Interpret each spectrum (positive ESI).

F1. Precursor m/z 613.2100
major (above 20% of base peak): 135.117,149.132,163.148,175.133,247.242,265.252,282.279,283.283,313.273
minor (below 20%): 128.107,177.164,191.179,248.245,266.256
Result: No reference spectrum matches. No confident formula. By mass alone: 163.148 C12H19+, 149.132 C11H17+, 135.117 C10H15+. Retention 39.6 min.

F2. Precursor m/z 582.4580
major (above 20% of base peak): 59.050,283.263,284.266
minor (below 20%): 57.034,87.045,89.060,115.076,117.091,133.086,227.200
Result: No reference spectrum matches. No confident formula. By mass alone: 89.060 C4H9O2+, 87.045 C4H7O2+, 59.050 C3H7O+, 57.034 C3H5O+. Retention 39.5 min.

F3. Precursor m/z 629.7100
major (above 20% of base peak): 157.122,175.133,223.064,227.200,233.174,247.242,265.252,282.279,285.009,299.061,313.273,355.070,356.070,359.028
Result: Reads as siloxane background ion. A better scan would help confirm this. Retention 39.9 min.

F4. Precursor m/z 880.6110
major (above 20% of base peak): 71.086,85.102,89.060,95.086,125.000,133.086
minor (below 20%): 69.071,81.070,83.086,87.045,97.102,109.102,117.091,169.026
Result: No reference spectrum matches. No confident formula. By mass alone: 117.091 C6H13O2+, 109.102 C8H13+, 97.102 C7H13+, 95.086 C7H11+, 89.060 C4H9O2+, 87.045 C4H7O2+, 85.102 C6H13+, 83.086 C6H11+, 81.070 C6H9+, 71.086 C5H11+, 69.071 C5H9+. Often a marker: 89.060 (polyethylene glycol unit); isomers are possible. Retention 39.7 min.

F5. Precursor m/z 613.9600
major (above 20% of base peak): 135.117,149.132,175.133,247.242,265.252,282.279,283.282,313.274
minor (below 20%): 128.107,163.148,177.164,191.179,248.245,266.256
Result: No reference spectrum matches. No confident formula. By mass alone: 163.148 C12H19+, 135.117 C10H15+. Retention 39.8 min.

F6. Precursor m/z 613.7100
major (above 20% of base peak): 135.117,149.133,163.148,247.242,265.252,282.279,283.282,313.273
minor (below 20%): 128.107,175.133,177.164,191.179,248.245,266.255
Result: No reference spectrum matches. No confident formula. By mass alone: 149.133 C11H17+, 135.117 C10H15+. Retention 39.8 min.

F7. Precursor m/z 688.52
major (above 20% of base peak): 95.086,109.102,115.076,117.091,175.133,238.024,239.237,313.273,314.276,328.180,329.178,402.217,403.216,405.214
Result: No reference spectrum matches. No confident formula. By mass alone: 117.091 C6H13O2+, 115.076 C6H11O2+, 109.102 C8H13+, 95.086 C7H11+. Retention 39.8 min.

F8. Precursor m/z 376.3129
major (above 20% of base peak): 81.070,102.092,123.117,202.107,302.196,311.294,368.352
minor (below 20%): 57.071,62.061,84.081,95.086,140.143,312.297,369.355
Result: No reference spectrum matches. No confident formula. By mass alone: 123.117 C9H15+, 102.092 C5H12NO+, 95.086 C7H11+, 84.081 C5H10N+, 81.070 C6H9+, 62.061 C2H8NO+, 57.071 C4H9+. Retention 39.5 min.

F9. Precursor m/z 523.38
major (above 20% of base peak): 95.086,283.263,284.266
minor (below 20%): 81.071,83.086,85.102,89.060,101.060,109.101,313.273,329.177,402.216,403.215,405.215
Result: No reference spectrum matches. No confident formula. By mass alone: 109.101 C8H13+, 101.060 C5H9O2+, 95.086 C7H11+, 89.060 C4H9O2+, 85.102 C6H13+, 83.086 C6H11+, 81.071 C6H9+. Retention 40.0 min.

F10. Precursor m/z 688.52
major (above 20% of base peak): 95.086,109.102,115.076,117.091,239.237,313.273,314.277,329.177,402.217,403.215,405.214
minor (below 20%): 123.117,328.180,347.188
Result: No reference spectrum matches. No confident formula. By mass alone: 123.117 C9H15+, 115.076 C6H11O2+, 109.102 C8H13+, 95.086 C7H11+. Retention 39.5 min.

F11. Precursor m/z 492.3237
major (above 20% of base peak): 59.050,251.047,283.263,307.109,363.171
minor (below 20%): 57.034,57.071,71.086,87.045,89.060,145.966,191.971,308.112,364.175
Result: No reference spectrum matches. No confident formula. By mass alone: 89.060 C4H9O2+, 87.045 C4H7O2+, 71.086 C5H11+, 59.050 C3H7O+, 57.071 C4H9+, 57.034 C3H5O+. Retention 39.7 min.

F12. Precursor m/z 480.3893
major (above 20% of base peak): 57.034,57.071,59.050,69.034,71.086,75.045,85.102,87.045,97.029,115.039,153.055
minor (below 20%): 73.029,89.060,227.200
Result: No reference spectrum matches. No confident formula. By mass alone: 115.039 C5H7O3+, 97.029 C5H5O2+, 89.060 C4H9O2+, 87.045 C4H7O2+, 85.102 C6H13+, 75.045 C3H7O2+, 73.029 C3H5O2+, 71.086 C5H11+, 69.034 C4H5O+, 59.050 C3H7O+, 57.071 C4H9+, 57.034 C3H5O+. Often a marker: 89.060 (polyethylene glycol unit); isomers are possible. Retention 39.8 min.

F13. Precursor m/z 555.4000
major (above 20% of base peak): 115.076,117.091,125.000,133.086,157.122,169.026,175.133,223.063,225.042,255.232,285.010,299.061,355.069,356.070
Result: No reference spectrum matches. No confident formula. By mass alone: 117.091 C6H13O2+, 115.076 C6H11O2+. Retention 39.4 min.

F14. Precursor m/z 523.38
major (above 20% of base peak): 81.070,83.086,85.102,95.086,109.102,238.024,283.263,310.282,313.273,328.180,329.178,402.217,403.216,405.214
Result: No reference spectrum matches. No confident formula. By mass alone: 109.102 C8H13+, 95.086 C7H11+, 85.102 C6H13+, 83.086 C6H11+, 81.070 C6H9+. Retention 39.5 min.

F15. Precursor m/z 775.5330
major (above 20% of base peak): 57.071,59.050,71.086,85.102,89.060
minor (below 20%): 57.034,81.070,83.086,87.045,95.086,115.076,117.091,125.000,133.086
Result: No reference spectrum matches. No confident formula. By mass alone: 115.076 C6H11O2+, 95.086 C7H11+, 89.060 C4H9O2+, 87.045 C4H7O2+, 85.102 C6H13+, 83.086 C6H11+, 81.070 C6H9+, 71.086 C5H11+, 59.050 C3H7O+, 57.071 C4H9+, 57.034 C3H5O+. Often a marker: 89.060 (polyethylene glycol unit); isomers are possible. Retention 40.0 min.

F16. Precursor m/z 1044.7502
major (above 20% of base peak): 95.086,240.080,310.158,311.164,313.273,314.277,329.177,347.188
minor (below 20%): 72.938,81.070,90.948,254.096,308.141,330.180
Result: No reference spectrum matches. No confident formula. By mass alone: 95.086 C7H11+, 81.070 C6H9+. Retention 39.5 min.

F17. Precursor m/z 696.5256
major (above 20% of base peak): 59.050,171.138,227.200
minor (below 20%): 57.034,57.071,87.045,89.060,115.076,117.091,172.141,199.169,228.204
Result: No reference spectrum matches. No confident formula. By mass alone: 89.060 C4H9O2+, 87.045 C4H7O2+, 59.050 C3H7O+, 57.071 C4H9+. Retention 40.1 min.

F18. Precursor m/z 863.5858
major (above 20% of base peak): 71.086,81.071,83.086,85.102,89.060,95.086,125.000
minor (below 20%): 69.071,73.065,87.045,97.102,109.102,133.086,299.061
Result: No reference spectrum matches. No confident formula. By mass alone: 109.102 C8H13+, 97.102 C7H13+, 95.086 C7H11+, 89.060 C4H9O2+, 87.045 C4H7O2+, 85.102 C6H13+, 83.086 C6H11+, 81.071 C6H9+, 73.065 C4H9O+, 71.086 C5H11+, 69.071 C5H9+. Often a marker: 89.060 (polyethylene glycol unit); isomers are possible. Retention 39.5 min.

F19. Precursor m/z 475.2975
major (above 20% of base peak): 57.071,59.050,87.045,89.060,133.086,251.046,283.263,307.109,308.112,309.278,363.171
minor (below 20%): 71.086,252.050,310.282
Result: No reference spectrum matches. No confident formula. By mass alone: 89.060 C4H9O2+, 87.045 C4H7O2+, 71.086 C5H11+, 59.050 C3H7O+, 57.071 C4H9+. Often a marker: 89.060 (polyethylene glycol unit); isomers are possible. Retention 39.7 min.

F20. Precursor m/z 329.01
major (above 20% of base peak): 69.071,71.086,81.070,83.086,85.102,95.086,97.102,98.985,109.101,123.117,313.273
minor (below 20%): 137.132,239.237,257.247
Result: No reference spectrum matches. No confident formula. By mass alone: 123.117 C9H15+, 109.101 C8H13+, 97.102 C7H13+, 95.086 C7H11+, 85.102 C6H13+, 83.086 C6H11+, 81.070 C6H9+, 71.086 C5H11+, 69.071 C5H9+. Retention 40.0 min.

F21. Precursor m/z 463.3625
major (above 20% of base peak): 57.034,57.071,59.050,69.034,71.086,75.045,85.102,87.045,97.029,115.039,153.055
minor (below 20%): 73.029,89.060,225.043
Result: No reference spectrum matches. No confident formula. By mass alone: 115.039 C5H7O3+, 97.029 C5H5O2+, 89.060 C4H9O2+, 87.045 C4H7O2+, 85.102 C6H13+, 75.045 C3H7O2+, 73.029 C3H5O2+, 71.086 C5H11+, 69.034 C4H5O+, 59.050 C3H7O+, 57.071 C4H9+, 57.034 C3H5O+. Retention 39.8 min.

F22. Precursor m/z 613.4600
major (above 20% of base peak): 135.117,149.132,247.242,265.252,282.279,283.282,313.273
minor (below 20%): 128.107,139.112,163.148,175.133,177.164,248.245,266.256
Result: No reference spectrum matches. No confident formula. By mass alone: 149.132 C11H17+, 135.117 C10H15+. Retention 39.6 min.

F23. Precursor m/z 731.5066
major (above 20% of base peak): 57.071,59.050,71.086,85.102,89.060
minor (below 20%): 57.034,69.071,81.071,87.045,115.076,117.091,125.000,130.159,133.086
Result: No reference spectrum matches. No confident formula. By mass alone: 130.159 C8H20N+, 115.076 C6H11O2+, 89.060 C4H9O2+, 87.045 C4H7O2+, 85.102 C6H13+, 81.071 C6H9+, 71.086 C5H11+, 69.071 C5H9+, 59.050 C3H7O+, 57.071 C4H9+, 57.034 C3H5O+. Often a marker: 89.060 (polyethylene glycol unit); isomers are possible. Retention 40.2 min.

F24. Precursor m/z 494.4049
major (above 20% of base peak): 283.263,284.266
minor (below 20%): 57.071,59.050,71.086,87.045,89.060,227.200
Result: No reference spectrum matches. No confident formula. By mass alone: 89.060 C4H9O2+, 59.050 C3H7O+. Retention 40.2 min.

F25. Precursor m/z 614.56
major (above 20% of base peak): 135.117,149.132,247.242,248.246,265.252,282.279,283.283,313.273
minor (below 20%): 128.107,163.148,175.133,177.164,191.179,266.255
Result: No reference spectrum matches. No confident formula. By mass alone: 135.117 C10H15+. Retention 39.5 min.

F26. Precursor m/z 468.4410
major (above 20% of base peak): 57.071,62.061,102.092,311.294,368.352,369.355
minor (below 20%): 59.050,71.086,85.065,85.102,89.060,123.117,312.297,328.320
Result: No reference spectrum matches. No confident formula. By mass alone: 123.117 C9H15+, 102.092 C5H12NO+, 89.060 C4H9O2+, 85.102 C6H13+, 85.065 C5H9O+, 71.086 C5H11+, 62.061 C2H8NO+, 59.050 C3H7O+, 57.071 C4H9+. Retention 39.9 min.

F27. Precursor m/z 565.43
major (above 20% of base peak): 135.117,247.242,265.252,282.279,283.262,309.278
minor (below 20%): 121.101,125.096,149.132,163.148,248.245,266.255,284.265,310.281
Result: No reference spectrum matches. No confident formula. By mass alone: 149.132 C11H17+, 135.117 C10H15+, 121.101 C9H13+. Retention 39.5 min.

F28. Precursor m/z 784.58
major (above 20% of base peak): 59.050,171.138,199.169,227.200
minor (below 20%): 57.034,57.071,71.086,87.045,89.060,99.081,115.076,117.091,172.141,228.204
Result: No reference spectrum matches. No confident formula. By mass alone: 117.091 C6H13O2+, 115.076 C6H11O2+, 99.081 C6H11O+, 89.060 C4H9O2+, 87.045 C4H7O2+, 71.086 C5H11+, 59.050 C3H7O+, 57.071 C4H9+, 57.034 C3H5O+. Retention 39.8 min.

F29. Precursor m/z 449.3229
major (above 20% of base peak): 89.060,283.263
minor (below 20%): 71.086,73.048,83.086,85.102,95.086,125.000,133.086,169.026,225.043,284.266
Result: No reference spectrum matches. No confident formula. By mass alone: 89.060 C4H9O2+, 85.102 C6H13+, 71.086 C5H11+. Often a marker: 89.060 (polyethylene glycol unit); isomers are possible. Retention 39.6 min.

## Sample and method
Source: Theonella swinhoei
Instrument: Q Exactive
Preparation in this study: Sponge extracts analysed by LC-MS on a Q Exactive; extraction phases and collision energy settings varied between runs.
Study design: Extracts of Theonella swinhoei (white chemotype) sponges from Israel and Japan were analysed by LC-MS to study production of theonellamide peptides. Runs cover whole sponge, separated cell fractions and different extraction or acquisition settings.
Study: Theonella swinhoei (white chemotype)
